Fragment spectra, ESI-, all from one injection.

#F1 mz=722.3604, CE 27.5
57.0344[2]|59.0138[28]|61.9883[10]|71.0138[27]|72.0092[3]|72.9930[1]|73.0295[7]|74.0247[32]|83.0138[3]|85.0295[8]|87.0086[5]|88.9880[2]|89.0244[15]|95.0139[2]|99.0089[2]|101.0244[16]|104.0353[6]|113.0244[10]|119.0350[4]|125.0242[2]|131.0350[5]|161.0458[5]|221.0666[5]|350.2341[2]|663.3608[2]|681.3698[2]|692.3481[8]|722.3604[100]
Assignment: Candidate ion formulas, none certain: C33H56NO16-, score 0.89. Assuming C33H56NO16-: assigned ions: 663.3608 C32H55O14-, 350.2341 C20H32NO4-, 221.0666 C8H13O7-, 161.0458 C6H9O5-, 131.0350 C5H7O4-, 125.0242 C6H5O3-, 119.0350 C4H7O4-, 113.0244 C5H5O3-, 104.0353 C3H6NO3-, 101.0244 C4H5O3-, 99.0089 C4H3O3-, 95.0139 C5H3O2-, 89.0244 C3H5O3-, 88.9880 C2HO4-, 87.0086 C3H3O3-, 85.0295 C4H5O2-, 83.0138 C4H3O2-, 74.0247 C2H4NO2-, 73.0295 C3H5O2-, 72.9930 C2HO3-, 72.0092 C2H2NO2-, 71.0138 C3H3O2-, 59.0138 C2H3O2-, 57.0344 C3H5O-. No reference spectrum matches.

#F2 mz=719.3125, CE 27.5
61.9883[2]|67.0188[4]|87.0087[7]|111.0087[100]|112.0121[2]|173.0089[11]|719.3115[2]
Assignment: Fragments with one fitting formula: 111.0087 C5H3O3-, 87.0087 C3H3O3-. Candidate ion formulas, none certain: C38H47N4O8S-, score 0.09. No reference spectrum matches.

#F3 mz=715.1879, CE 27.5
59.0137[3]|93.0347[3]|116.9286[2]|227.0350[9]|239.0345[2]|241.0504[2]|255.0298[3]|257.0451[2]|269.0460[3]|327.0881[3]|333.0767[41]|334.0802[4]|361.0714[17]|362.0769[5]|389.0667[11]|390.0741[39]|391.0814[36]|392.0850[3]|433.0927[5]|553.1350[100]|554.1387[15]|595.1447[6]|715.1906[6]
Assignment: C34H35O17-; most likely C34H36O17 as [M-H]-. No structure assigned.

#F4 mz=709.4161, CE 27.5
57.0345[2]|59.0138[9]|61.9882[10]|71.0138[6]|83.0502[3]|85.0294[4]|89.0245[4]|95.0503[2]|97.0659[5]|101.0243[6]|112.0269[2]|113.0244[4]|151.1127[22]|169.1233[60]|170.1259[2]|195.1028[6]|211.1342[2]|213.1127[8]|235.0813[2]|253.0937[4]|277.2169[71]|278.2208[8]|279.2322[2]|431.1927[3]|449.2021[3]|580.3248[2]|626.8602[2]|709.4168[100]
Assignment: Fragments with one fitting formula: 113.0244 C5H5O3-, 101.0243 C4H5O3-, 97.0659 C6H9O-, 85.0294 C4H5O2-, 71.0138 C3H3O2-, 59.0138 C2H3O2-. Formula: undetermined. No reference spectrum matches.

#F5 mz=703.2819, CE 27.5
59.0138[5] <C2H3O2->|61.9883[22]|71.0138[4]|81.0709[4]|89.0245[4]|101.0240[2]|109.0659[6] <C7H9O->|123.0453[18] <C7H7O2->|127.0766[12] <C7H11O2->|138.0323[8]|153.0557[100] <C8H9O3->|154.0589[3]|171.0662[7] <C8H11O4->|299.0183[2]|461.0722[2]|523.2180[38]|524.2216[5]|667.3907[8]
Assignment: Tentative composition C32H47O17-.

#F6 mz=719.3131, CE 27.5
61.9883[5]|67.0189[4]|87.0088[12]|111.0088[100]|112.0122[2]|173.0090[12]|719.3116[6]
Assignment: Fragments with one fitting formula: 111.0088 C5H3O3-, 87.0088 C3H3O3-. Formula: undetermined. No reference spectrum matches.

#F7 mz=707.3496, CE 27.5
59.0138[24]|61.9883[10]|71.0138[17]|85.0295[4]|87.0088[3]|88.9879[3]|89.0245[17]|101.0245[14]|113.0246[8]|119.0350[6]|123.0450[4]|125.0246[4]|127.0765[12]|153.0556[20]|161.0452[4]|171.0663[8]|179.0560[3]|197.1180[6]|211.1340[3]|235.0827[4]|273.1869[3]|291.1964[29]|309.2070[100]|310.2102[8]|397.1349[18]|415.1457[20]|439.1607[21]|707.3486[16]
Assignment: Tentative composition C33H55O16-.

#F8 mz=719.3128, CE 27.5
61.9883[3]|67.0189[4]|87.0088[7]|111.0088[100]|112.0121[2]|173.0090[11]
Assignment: Fragments with one fitting formula: 111.0088 C5H3O3-, 87.0088 C3H3O3-. Formula: undetermined. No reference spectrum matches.

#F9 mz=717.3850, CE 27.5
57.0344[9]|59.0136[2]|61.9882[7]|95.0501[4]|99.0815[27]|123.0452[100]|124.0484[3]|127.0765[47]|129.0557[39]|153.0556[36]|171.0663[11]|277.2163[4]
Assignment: Fragments with one fitting formula: 129.0557 C6H9O3-, 127.0765 C7H11O2-, 123.0452 C7H7O2-, 99.0815 C6H11O-, 57.0344 C3H5O-. Formula: undetermined. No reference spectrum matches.

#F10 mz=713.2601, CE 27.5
61.9882[2]|89.0396[2]|117.0346[5] <C8H5O->|119.0503[3] <C8H7O->|121.0294[2]|132.0217[9]|133.0296[14] <C8H5O2->|134.0374[73] <C8H6O2-•>|135.0454[26] <C8H7O2->|137.0244[7] <C7H5O3->|139.0399[2]|147.0455[4] <C9H7O2->|148.0526[3]|149.0610[5] <C9H9O2->|160.0165[24]|161.0244[16] <C9H5O3->|175.0400[18] <C10H7O3->|178.0271[8] <C9H6O4-•>|179.0349[18] <C9H7O4->|193.0504[25] <C10H9O4->|201.1128[4]|207.0663[4] <C11H11O4->|293.2115[2]|383.1490[2]|466.2804[2]|519.2012[3]|537.2129[5]|713.2596[100] <precursor>
Assignment: [M-H]- of C40H42O12; a weak lead is COc1ccc(C=CC(=O)OCC(Cc2ccc(O)c(OC)c2)C(COC(=O)C=Cc2ccc(O)c(OC)c2)Cc2ccc(O)c(OC)c2)cc1O or something close to it. Likely class: Dibenzylbutane lignans.
Candidates for C40H42O12 [M-H]-, with the chance of each: COc1cc(C=CC(=O)OCC(Cc2ccc(O)c(OC)c2)C(COC(=O)C=Cc2ccc(O)c(OC)c2)Cc2ccc(O)c(OC)c2)ccc1O (30%); COc1ccc(C=CC(=O)OCC(Cc2ccc(O)c(OC)c2)C(COC(=O)C=Cc2ccc(O)c(OC)c2)Cc2ccc(O)c(OC)c2)cc1O (17%); other (53%)

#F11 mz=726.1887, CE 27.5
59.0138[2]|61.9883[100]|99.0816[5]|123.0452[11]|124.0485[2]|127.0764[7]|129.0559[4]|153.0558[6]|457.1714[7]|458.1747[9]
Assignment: Fragments with one fitting formula: 153.0558 C8H9O3-, 127.0764 C7H11O2-, 123.0452 C7H7O2-, 99.0816 C6H11O-. Formula: undetermined. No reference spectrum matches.

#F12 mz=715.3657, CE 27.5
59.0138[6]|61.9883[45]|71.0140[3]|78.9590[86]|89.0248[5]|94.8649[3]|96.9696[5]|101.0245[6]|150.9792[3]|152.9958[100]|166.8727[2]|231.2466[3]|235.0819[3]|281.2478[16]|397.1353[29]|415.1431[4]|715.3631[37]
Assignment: Fragments with one fitting formula: 101.0245 C4H5O3-, 89.0248 C3H5O3-, 59.0138 C2H3O2-. Formula: undetermined. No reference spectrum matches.

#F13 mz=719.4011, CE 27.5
57.0345[7] <C3H5O->|59.0137[3]|61.9884[5]|95.0501[4] <C6H7O->|99.0816[24] <C6H11O->|123.0453[100] <C7H7O2->|124.0483[4]|127.0766[45] <C7H11O2->|129.0559[29] <C6H9O3->|153.0558[35] <C8H9O3->|171.0660[8] <C8H11O4->|279.2325[3]|719.4009[2] <precursor>
Assignment: Tentative composition C39H59O12-.

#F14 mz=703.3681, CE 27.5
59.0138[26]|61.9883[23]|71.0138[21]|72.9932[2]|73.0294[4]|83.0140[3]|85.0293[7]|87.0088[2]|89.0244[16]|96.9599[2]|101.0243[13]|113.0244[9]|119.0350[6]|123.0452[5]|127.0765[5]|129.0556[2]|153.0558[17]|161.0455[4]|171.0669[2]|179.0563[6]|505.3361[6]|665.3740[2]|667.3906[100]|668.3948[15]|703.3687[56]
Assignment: Fragments with one fitting formula: 153.0558 C8H9O3-, 113.0244 C5H5O3-, 101.0243 C4H5O3-, 89.0244 C3H5O3-, 85.0293 C4H5O2-, 71.0138 C3H3O2-, 59.0138 C2H3O2-. Formula: undetermined. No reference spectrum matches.

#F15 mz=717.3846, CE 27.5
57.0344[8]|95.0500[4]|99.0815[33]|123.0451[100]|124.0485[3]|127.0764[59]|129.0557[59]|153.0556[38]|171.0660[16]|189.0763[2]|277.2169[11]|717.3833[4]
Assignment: Fragments with one fitting formula: 129.0557 C6H9O3-, 127.0764 C7H11O2-, 123.0451 C7H7O2-, 99.0815 C6H11O-, 57.0344 C3H5O-. Formula: undetermined. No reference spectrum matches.

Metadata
Organism listed for the study: Bletilla striata
MS platform: Q Exactive
Title: Reference metabolome of Bletilla striata, several tissues, redundant spectra removed
